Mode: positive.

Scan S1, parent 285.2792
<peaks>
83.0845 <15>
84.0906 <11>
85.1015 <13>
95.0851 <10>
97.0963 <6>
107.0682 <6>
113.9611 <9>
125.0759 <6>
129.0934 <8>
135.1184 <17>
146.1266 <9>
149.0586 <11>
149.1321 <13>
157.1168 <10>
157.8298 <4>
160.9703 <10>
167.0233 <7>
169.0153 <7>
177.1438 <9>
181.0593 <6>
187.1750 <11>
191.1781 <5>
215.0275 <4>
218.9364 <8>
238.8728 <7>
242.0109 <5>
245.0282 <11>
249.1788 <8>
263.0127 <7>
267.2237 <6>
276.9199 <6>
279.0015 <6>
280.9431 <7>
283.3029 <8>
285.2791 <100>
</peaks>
Ion formula probably C18H37O2+. Observed at 1.6 min.

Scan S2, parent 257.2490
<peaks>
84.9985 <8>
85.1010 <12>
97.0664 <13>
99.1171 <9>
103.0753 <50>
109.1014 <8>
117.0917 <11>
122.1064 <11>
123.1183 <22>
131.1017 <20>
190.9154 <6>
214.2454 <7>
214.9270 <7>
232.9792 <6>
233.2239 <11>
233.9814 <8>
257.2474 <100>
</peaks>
Ion formula probably C16H33O2+. Observed at 1.7 min.

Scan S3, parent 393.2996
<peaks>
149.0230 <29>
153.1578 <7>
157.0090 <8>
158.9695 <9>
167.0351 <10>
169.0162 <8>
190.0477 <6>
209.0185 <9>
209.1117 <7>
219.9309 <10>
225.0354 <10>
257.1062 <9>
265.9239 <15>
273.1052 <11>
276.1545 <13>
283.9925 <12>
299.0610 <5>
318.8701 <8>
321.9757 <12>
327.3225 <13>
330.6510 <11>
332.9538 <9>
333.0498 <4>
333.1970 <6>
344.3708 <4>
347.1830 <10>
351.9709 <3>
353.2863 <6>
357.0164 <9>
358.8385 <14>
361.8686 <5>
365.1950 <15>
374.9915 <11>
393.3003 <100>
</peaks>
Ion formula probably C24H41O4+. Some main peaks are unassigned, so the spectrum may be mixed. Observed at 2.4 min.

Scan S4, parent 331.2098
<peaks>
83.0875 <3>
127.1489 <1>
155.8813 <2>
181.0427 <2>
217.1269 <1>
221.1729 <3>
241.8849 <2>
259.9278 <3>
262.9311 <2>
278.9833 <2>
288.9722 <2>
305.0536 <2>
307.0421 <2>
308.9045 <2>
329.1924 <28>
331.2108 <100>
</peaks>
The ion is C15H32NaO6+. Another ion of the same compound would help confirm this. Observed at 2.9 min.

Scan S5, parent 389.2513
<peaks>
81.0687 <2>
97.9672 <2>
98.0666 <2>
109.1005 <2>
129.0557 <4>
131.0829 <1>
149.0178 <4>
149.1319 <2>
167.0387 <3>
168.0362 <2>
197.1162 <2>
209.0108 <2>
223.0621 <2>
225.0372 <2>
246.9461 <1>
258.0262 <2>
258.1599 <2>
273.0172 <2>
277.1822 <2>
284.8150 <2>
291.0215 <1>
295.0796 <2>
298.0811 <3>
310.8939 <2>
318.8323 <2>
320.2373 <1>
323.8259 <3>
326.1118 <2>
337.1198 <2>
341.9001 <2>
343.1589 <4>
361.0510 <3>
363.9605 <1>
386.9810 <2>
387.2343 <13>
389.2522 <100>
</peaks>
No formula scored well. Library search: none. Observed at 3.0 min.

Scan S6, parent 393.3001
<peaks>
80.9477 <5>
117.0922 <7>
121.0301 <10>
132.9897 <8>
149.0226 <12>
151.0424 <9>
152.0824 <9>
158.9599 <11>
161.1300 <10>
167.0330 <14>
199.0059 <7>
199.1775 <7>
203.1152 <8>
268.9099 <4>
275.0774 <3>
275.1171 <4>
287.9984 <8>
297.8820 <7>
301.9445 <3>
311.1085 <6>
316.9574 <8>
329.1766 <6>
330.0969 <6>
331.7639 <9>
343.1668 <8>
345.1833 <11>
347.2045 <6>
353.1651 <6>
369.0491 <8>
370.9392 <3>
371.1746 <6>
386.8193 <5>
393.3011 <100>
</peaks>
Ion formula probably C24H41O4+. Observed at 3.1 min.

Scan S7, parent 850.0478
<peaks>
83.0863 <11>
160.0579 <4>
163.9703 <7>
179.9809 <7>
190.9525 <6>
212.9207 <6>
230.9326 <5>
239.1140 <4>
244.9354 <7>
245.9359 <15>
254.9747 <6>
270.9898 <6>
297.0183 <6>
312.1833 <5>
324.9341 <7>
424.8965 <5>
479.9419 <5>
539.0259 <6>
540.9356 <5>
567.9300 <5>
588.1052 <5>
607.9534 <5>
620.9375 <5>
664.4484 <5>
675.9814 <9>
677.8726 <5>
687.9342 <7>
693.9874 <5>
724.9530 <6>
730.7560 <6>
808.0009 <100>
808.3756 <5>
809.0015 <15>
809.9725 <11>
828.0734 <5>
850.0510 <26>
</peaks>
Precursor loses C3H6 to 808.0009. No formula scored well. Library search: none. Observed at 3.2 min.

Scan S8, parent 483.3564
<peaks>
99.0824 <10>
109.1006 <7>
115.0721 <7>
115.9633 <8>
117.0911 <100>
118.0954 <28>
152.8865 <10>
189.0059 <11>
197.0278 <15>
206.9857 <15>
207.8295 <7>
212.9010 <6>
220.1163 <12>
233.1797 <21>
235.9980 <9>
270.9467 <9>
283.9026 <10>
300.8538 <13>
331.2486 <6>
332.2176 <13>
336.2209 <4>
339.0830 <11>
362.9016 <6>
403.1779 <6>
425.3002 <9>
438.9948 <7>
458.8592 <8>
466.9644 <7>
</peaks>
Ion formula probably C24H51O9+. This scan alone may not settle the call. Some main peaks are unassigned, so the spectrum may be mixed. Observed at 3.4 min.

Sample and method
MS platform: maXis
Study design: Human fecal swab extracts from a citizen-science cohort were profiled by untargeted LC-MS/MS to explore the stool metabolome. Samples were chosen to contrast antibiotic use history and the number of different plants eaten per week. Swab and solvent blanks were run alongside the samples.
Run details: run type: blank
Data set: AMG 500 09202016
Keywords: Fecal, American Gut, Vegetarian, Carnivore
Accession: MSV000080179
